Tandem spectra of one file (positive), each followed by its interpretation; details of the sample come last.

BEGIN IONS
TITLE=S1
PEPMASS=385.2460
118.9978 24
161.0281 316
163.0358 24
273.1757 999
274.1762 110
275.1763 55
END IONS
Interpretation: Ion formula probably C19H37N4S2+. This scan alone may not settle the call. Observed at 5.6 min.

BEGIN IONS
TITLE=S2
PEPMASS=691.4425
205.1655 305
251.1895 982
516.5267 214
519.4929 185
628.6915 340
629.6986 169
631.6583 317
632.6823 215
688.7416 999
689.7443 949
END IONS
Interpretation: Ion formula probably C37H64NaO10+. This scan alone may not settle the call. Some main peaks are unassigned, so the spectrum may be mixed. Observed at 5.7 min.

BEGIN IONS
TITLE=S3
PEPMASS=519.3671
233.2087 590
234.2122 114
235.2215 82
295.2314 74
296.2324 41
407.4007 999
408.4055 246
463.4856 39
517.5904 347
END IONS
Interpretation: Ion formula probably C29H52NaO6+. This scan alone may not settle the call. Observed at 5.8 min.

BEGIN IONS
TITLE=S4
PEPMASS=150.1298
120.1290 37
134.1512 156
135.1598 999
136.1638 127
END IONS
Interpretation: Ion formula probably C10H16N+. This scan alone may not settle the call. Observed at 5.8 min.

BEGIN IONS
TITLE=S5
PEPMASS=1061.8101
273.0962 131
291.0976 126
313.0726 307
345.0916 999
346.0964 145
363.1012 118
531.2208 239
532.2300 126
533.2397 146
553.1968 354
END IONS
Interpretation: Ion formula probably C60H117O10S2+. This ion alone may not settle the call. Observed at 6.1 min.

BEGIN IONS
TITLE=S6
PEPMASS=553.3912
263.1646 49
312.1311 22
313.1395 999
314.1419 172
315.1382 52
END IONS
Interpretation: Ion formula probably C30H58NaO5S+. This scan alone may not settle the call. Some main peaks are unassigned, so the spectrum may be mixed. Observed at 6.2 min.

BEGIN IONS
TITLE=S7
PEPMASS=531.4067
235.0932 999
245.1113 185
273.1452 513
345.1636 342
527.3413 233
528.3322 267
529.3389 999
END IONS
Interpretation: Ion formula probably C30H59O5S+. This ion alone may not settle the call. Some main peaks are unassigned, so the spectrum may be mixed. Observed at 6.2 min.

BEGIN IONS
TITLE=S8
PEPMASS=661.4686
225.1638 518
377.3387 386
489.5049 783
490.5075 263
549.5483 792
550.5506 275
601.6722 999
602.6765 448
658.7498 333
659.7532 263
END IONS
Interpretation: Ion formula probably C37H66NaO8+. This scan alone may not settle the call. Observed at 6.4 min.

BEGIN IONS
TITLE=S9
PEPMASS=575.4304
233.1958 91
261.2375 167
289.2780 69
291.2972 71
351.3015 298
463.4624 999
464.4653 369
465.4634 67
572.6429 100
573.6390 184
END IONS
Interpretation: Ion formula probably C33H60NaO6+. This scan alone may not settle the call. Observed at 6.7 min.

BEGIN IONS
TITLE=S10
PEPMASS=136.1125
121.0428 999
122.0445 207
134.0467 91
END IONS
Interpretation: Ion formula probably C9H14N+. Observed at 7.3 min.

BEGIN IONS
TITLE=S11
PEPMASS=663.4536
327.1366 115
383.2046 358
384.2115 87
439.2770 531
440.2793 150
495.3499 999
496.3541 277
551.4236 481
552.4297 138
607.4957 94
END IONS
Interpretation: Ion formula probably C42H64O4P+. This scan alone may not settle the call. Observed at 7.5 min.

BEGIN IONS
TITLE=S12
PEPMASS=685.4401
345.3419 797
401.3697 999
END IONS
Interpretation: Composition C42H63NaO4P+; not identified further. This ion alone may not settle the call. Observed at 7.7 min.

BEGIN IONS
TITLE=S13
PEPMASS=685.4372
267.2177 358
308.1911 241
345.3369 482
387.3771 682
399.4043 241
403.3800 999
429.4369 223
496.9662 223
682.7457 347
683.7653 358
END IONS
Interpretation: Ion formula probably C42H63NaO4P+. This ion alone may not settle the call. Observed at 7.8 min.

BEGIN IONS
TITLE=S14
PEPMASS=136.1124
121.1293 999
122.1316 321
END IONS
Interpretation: Composition C9H14N+; not identified further. This scan alone may not settle the call. Observed at 7.8 min.

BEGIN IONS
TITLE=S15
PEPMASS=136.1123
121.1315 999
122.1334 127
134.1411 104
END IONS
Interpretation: Ion formula probably C9H14N+. This scan alone may not settle the call. Observed at 7.9 min.

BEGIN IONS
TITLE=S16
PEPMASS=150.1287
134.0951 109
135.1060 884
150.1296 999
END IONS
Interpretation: Ion formula probably C10H16N+. Estimated probability 0.90. Observed at 9.6 min.

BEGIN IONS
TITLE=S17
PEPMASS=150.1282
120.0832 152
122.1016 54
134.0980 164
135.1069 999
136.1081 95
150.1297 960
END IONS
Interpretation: Ion formula probably C10H16N+. This scan alone may not settle the call. Observed at 9.7 min.

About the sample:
Listed for the study as a whole: unidentified soil organisms, unidentified plant colonizing microorganisms
Mass spectrometer: micrOTOF-Q II
Preparation in this study: Swabs soaked in ethyl acetate used to sample plant surfaces and soil; extracts analysed by LC-MS on a micrOTOF-Q II.
Sample metadata: material: leaf swab; extract: ethyl acetate
Title: Tomato Plant 3D Swabs with controls
Keywords: plants, microbiome, soil
MassIVE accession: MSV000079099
